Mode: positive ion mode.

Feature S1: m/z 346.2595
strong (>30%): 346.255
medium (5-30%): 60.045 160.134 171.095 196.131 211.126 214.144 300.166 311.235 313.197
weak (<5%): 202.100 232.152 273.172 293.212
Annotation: By mass alone: 160.134 C8H18NO2+, 60.045 C2H6NO+. RT = 14.5 min

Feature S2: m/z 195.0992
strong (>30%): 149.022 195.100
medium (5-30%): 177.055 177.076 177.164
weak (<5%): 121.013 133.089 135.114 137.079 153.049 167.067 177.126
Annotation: Ion formula C9H16NaO3+; adduct and structure open. Another ion of the same compound would help confirm this. RT = 14.6 min

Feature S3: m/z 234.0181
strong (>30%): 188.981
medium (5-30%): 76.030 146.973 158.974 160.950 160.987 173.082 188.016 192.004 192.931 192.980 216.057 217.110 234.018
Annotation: Reads as inorganic or metal-containing ion. Confidence 0.80. RT = 14.6 min

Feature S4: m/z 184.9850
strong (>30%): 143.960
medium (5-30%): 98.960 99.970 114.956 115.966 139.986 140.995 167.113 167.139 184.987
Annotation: Reads as inorganic or metal-containing ion. Confidence 0.80. RT = 14.6 min

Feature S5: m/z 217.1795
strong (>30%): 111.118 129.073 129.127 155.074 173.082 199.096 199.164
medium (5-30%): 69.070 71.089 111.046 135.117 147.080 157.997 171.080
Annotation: Ion formula probably C12H25O3+. Another ion of the same compound would help confirm this. RT = 14.6 min

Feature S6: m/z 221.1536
strong (>30%): 193.158 [C13H21O+] 221.153 [C14H21O2+ (precursor)]
medium (5-30%): 111.078 133.100 137.094 161.097 [C11H13O+] 165.087 175.077 175.147 [C13H19+] 203.173
weak (<5%): 57.071 [C4H9+] 153.098 165.101 206.151
Annotation: Ion C14H21O2+, likely [M+H]+ of C14H20O2; structure open. This scan alone may not settle the call. Confidence 0.89. RT = 14.6 min.
Ranked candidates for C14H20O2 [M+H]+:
0.27 2,6-Di-tert-butyl-1,4-benzoquinone, CC(C)(C)C1=CC(=O)C=C(C(C)(C)C)C1=O
0.10 3,5-Di-tert-butyl-o-benzoquinone, CC(C)(C)C1=CC(=O)C(=O)C(C(C)(C)C)=C1
0.04 CC(C)(C)C1=CC(=O)C(C(C)(C)C)=CC1=O
0.59 none of these

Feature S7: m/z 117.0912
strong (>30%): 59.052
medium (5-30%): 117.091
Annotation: Ion formula probably C6H13O2+. This scan alone may not settle the call. Much of the strong signal is not assigned to this ion. RT = 14.7 min

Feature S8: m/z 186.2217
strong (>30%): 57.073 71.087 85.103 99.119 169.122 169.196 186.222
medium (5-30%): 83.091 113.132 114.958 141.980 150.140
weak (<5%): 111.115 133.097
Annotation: Ion formula C12H28N+; adduct and structure open. This scan alone may not settle the call. Much of the strong signal is not assigned to this ion. RT = 14.9 min

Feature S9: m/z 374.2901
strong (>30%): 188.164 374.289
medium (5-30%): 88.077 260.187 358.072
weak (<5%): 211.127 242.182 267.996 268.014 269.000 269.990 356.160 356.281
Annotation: Tentative formulas, best first: C20H40NO5+ 0.75. The first would be C20H39NO5 as [M+H]+. If C20H40NO5+: assigned ions: 356.281 C20H38NO4+, 260.187 C13H26NO4+, 188.164 C10H22NO2+. RT = 15.0 min

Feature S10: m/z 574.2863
strong (>30%): 216.123 [C10H18NO4+] 360.164 [C16H26NO8+] 574.290 [C27H44NO12+ (precursor)]
medium (5-30%): 159.064
weak (<5%): 123.116 [C9H15+] 320.150 [C17H22NO5+] 442.237
Annotation: Ion formula probably C27H44NO12+. This scan alone may not settle the call. Confidence 0.76. RT = 15.0 min

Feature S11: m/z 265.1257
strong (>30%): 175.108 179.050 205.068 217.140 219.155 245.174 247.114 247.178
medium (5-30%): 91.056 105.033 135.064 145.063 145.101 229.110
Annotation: Neutral losses: H2O to 247.114. By mass alone: 145.101 C11H13+. RT = 15.0 min

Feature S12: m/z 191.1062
strong (>30%): 173.097 191.104 [C10H16NaO2+ (precursor)]
medium (5-30%): 121.063 [C6H10NaO+] 131.084 133.062 [C7H10NaO+] 145.100 173.059
weak (<5%): 71.051 91.053 131.051 145.018 145.060 145.120
Annotation: Ion C10H16NaO2+, likely [M+Na]+ of C10H16O2; structure open. Another ion of the same compound would help confirm this. Confidence 0.73. RT = 15.1 min

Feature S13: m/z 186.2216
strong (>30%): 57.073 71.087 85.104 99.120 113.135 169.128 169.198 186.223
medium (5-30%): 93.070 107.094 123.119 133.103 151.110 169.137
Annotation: Not annotated. RT = 15.1 min

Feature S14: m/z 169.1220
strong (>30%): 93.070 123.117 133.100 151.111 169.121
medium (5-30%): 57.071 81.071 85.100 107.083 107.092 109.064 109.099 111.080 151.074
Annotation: Neutral losses: H2O to 151.111, 2 H2O to 133.100, CH2O2 to 123.117. By mass alone: 123.117 C9H15+, 93.070 C7H9+, 85.100 C6H13+. RT = 15.1 min

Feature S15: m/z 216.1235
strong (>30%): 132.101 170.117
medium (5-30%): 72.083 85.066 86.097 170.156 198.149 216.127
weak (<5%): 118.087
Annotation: Ion formula probably C10H18NO4+. The call may need more than this one scan. RT = 15.2 min

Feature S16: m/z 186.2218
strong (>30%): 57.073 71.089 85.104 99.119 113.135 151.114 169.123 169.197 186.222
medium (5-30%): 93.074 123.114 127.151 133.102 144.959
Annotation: Ion formula probably C12H28N+. Possibly formed in the source. Much of the strong signal is not assigned to this ion. RT = 15.2 min

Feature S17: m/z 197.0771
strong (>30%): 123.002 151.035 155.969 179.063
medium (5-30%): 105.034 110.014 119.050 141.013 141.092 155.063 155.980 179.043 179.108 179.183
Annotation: Neutral losses: C2H6O to 151.035, C4H8 to 141.013. RT = 15.2 min

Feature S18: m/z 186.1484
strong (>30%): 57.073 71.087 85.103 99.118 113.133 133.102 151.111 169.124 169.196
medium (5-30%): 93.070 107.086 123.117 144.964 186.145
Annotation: Ion formula probably C10H20NO2+. Another ion of the same compound would help confirm this. RT = 15.2 min

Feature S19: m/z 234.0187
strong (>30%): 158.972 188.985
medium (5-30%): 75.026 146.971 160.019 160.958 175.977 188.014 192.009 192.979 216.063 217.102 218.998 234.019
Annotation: Reads as inorganic or metal-containing ion. Confidence 0.80. RT = 15.3 min

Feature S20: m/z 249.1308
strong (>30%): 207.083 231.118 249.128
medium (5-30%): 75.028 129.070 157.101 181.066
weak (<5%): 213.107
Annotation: Neutral losses: C3H6 to 207.083. By mass alone: 129.070 C10H9+. RT = 15.3 min

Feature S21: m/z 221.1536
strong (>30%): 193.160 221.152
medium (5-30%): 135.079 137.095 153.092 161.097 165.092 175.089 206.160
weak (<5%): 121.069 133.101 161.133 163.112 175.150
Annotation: Neutral losses: CO to 193.160, C4H8 to 165.092, C2H4O2 to 161.133, C5H8 to 153.092. By mass alone: 161.133 C12H17+, 133.101 C10H13+. RT = 15.3 min

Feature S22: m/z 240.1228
strong (>30%): 182.118 [C10H16NO2+] 194.120 240.123 [C12H18NO4+ (precursor)]
medium (5-30%): 126.972 136.114 [C9H14N+] 198.080 222.125
weak (<5%): 222.087
Annotation: Ion formula probably C12H18NO4+. The call may need more than this one scan. Confidence 0.63. RT = 15.4 min

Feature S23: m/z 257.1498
strong (>30%): 211.144 [C11H19N2O2+] 257.154
medium (5-30%): 143.091 145.124 221.145 239.119 239.128 239.156
Annotation: Ion formula probably C12H21N2O4+. Class: Carboxylic acids and derivatives. Confidence 0.57. RT = 15.4 min.
Ranked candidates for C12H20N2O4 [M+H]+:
0.46 2-amino-3-(4-hexyl-3-oxo-1,2-oxazol-5-yl)propanoic acid, CCCCCCc1c(CC(N)C(=O)O)o[nH]c1=O
0.54 none of these

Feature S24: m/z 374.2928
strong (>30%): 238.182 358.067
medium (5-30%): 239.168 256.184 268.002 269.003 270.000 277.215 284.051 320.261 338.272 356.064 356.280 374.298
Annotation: Ion formula probably C20H40NO5+. Another ion of the same compound would help confirm this. Much of the strong signal is not assigned to this ion. RT = 15.6 min

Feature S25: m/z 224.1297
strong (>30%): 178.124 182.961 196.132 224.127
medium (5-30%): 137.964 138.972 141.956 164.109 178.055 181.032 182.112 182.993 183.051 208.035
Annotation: Ion formula probably C12H18NO3+. This scan alone may not settle the call. RT = 15.9 min

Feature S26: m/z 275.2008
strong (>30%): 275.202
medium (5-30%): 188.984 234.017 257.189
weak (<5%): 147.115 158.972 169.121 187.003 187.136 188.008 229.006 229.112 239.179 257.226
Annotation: Ion C18H27O2+, likely [M+H]+ of C18H26O2; structure open. RT = 15.9 min

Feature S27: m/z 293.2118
strong (>30%): 275.201 [C18H27O2+] 293.211 [C18H29O3+ (precursor)]
medium (5-30%): 107.086 [C8H11+] 125.097 [C8H13O+] 149.097 [C10H13O+] 163.111 171.102 [C9H15O3+] 247.197 257.184
weak (<5%): 97.105 257.203 265.144
Annotation: Ion C18H29O3+, likely [M+H]+ of C18H28O3; structure open. Confidence 0.83. RT = 15.9 min

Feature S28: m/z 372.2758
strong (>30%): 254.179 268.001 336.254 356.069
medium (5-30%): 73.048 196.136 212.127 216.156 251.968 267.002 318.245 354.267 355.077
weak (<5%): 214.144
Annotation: Ion formula probably C20H38NO5+. Much of the strong signal is not assigned to this ion. RT = 15.9 min

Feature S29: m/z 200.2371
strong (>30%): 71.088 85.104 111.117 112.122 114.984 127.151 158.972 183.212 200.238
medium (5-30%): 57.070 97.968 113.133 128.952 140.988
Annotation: Ion formula probably C13H30N+. Much of the strong signal is not assigned to this ion. RT = 15.9 min

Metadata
Organism: Aspergillus sydowii
Acquired on: TripleTOF 5600
Run details: time: 4 days; treatment: 5.13 M NaCl; strain: EXF-12860; method: TripleTOF 5600+ positive, Phenyl-Hexyl nanoLC; material: culture supernatant
Dataset: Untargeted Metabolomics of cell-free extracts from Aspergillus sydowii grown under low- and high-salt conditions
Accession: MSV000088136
